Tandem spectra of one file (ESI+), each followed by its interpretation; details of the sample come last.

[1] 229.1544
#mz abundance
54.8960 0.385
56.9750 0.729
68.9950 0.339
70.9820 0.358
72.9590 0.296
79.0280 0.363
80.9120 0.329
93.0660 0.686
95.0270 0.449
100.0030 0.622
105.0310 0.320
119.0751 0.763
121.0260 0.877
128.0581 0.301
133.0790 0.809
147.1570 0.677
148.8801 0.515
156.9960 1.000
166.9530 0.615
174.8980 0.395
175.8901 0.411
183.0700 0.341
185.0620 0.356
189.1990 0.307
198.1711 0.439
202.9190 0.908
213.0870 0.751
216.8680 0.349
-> Tentative composition C11H21N2O3+. A better scan would help confirm this. Some main peaks are unassigned, so the spectrum may be mixed. Retention time: 174 s.

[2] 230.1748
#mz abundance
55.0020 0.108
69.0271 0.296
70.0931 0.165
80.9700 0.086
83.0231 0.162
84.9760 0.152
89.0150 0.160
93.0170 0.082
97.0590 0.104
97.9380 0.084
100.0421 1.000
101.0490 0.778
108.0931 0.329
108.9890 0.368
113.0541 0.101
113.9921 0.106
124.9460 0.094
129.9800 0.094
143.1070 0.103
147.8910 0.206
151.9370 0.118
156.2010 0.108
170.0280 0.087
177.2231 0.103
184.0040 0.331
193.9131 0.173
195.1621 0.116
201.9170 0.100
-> Tentative composition C12H24NO3+. Some main peaks are unassigned, so the spectrum may be mixed. Retention time: 175 s.

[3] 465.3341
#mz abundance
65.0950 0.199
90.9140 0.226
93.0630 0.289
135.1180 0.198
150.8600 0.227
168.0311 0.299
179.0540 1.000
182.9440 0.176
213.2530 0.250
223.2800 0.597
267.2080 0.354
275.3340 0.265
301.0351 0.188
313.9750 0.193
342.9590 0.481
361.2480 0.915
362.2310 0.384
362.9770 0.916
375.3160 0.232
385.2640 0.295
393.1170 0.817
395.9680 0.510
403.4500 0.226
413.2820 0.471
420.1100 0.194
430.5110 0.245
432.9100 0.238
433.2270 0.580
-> Tentative composition C26H50KO4+. Another ion of the same compound would help confirm this. Some main peaks are unassigned, so the spectrum may be mixed. Retention time: 172 s.

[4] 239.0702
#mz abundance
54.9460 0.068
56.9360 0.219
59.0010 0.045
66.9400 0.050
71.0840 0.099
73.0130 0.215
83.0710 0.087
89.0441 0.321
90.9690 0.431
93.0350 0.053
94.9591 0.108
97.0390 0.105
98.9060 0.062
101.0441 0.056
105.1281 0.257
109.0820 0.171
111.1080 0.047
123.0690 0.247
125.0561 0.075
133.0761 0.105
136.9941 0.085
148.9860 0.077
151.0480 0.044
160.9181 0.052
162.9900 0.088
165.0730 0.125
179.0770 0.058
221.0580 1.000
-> Precursor loses H2O to 221.0580. Retention time: 171 s.

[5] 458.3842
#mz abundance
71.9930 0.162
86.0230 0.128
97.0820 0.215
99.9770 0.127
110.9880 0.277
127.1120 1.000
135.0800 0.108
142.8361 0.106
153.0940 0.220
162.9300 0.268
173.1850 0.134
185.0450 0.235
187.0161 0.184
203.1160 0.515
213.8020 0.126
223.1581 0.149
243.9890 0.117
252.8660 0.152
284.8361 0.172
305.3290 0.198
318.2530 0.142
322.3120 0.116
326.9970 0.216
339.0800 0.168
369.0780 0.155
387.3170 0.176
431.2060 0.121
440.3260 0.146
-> Unassigned. Retention time: 173 s.

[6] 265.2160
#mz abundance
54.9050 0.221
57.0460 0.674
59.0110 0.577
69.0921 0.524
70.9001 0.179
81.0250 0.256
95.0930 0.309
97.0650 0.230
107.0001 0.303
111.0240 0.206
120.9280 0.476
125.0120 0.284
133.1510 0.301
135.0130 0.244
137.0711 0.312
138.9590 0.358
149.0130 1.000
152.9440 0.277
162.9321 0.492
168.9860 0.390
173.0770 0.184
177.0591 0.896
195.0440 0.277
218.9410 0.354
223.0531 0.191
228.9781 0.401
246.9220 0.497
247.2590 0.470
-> No confident match or formula. Retention time: 173 s.

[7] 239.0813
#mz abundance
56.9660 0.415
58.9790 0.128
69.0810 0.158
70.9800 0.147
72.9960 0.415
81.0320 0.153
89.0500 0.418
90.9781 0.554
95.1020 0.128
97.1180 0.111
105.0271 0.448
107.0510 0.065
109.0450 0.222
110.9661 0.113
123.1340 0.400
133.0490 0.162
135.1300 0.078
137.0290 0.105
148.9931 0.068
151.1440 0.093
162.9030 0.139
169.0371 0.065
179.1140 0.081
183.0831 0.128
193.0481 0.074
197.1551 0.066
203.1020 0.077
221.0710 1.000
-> Likely formula C14H10N2O2 ([M+H]+, ion C14H11N2O2+). Retention time: 173 s.

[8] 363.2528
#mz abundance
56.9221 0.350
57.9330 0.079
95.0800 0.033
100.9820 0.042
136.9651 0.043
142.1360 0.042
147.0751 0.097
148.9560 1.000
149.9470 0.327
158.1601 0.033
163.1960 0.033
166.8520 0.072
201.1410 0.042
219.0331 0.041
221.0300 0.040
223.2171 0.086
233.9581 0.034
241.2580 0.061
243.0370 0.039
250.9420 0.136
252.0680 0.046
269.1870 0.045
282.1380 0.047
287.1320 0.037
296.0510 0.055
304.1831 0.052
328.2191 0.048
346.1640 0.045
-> Tentative composition C22H35O4+. Some main peaks are unassigned, so the spectrum may be mixed. Retention time: 173 s.

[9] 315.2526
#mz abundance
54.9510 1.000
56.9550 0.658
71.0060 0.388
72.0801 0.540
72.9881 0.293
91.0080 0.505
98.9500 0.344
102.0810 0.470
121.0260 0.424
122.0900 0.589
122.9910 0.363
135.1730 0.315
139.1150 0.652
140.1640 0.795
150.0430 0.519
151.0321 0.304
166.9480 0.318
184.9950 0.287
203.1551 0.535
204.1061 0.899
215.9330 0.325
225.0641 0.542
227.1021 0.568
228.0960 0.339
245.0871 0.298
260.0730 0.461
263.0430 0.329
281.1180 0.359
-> No confident match or formula. Retention time: 173 s.

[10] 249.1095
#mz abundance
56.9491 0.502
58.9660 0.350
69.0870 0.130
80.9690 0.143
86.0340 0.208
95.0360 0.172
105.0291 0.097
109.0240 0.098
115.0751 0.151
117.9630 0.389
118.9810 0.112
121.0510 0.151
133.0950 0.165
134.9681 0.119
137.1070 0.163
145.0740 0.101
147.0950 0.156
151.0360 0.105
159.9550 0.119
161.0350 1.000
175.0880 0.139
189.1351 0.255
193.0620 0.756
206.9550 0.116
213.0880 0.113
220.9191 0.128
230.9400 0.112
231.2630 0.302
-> Tentative composition C12H18NaO4+. Retention time: 174 s.

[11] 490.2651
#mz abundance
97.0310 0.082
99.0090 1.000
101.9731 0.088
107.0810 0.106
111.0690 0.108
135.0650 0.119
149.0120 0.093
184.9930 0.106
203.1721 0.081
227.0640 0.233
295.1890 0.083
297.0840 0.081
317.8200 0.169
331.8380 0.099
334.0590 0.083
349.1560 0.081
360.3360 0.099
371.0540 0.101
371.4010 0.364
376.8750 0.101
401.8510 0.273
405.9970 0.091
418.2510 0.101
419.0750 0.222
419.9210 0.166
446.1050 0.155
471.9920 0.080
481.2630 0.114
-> No confident match or formula. Retention time: 172 s.

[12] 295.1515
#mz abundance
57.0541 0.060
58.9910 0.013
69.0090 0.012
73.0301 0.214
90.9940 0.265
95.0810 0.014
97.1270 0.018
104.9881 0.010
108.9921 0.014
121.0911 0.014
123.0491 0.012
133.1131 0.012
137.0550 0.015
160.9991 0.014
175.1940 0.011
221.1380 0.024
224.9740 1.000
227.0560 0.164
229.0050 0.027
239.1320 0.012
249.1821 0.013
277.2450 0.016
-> Tentative composition C14H24NaO5+. Another ion of the same compound would help confirm this. Some main peaks are unassigned, so the spectrum may be mixed. Retention time: 172 s.

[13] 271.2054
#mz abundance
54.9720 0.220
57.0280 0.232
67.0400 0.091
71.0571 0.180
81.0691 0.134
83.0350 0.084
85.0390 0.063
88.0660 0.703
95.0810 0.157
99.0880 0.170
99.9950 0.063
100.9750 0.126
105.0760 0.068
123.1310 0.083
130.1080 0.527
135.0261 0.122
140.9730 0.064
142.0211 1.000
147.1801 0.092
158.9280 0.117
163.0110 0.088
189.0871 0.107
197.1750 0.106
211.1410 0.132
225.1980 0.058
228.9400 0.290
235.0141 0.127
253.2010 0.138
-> No annotation. Retention time: 174 s.

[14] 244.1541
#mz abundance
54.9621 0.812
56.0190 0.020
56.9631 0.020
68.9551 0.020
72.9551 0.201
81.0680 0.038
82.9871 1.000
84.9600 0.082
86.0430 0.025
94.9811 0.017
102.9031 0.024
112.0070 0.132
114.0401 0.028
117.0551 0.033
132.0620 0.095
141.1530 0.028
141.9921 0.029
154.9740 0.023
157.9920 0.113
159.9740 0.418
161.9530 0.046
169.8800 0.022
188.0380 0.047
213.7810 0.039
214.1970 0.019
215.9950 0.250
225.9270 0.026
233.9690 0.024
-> The ion is C12H22NO4+. A better scan would help confirm this. Some main peaks are unassigned, so the spectrum may be mixed. Retention time: 175 s.

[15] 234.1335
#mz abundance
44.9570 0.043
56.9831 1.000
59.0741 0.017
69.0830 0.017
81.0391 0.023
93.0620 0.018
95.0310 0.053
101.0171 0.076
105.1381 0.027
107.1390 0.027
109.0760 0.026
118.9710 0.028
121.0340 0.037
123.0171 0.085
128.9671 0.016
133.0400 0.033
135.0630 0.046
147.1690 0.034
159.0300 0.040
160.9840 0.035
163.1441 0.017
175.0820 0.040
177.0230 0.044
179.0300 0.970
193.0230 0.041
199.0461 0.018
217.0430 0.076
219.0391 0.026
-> Tentative composition C10H20NO5+. Some main peaks are unassigned, so the spectrum may be mixed. Retention time: 171 s.

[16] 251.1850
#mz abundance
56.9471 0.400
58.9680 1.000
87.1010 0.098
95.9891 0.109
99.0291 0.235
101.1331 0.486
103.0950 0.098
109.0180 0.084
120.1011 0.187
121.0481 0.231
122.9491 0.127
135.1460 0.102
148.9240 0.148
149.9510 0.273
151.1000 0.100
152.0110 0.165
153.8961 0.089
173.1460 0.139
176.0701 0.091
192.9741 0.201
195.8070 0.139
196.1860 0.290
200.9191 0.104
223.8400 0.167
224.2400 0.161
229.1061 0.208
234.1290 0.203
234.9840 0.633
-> Not annotated. Retention time: 174 s.

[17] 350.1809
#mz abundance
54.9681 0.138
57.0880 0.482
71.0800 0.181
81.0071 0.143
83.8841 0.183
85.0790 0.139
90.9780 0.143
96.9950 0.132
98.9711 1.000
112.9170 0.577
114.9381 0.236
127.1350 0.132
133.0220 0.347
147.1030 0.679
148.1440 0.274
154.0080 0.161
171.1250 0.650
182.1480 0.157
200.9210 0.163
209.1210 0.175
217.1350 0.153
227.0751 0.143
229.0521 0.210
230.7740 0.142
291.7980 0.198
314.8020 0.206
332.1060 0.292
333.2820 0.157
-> Unassigned. Retention time: 172 s.

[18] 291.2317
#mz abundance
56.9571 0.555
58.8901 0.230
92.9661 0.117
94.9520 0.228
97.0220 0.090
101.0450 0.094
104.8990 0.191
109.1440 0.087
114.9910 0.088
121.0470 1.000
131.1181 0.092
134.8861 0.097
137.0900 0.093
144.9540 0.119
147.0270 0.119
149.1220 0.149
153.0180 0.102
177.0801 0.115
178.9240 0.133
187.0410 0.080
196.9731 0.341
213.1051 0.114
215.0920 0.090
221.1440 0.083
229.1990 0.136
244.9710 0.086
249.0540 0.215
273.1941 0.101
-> No annotation. Retention time: 172 s.

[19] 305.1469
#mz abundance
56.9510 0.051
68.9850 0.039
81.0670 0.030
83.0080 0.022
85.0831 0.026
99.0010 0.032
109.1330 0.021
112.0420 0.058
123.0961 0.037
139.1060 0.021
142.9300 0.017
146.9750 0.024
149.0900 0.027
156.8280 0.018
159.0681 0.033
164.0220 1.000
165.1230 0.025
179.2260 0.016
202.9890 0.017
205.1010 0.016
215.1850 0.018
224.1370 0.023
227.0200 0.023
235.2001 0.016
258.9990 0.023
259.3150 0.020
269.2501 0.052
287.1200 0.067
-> Tentative composition C14H22N2NaO4+. Another ion of the same compound would help confirm this. Estimated probability 0.72. Retention time: 174 s.

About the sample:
Sample origin: Homo sapiens
MS platform: Orbitrap Eclipse
Sample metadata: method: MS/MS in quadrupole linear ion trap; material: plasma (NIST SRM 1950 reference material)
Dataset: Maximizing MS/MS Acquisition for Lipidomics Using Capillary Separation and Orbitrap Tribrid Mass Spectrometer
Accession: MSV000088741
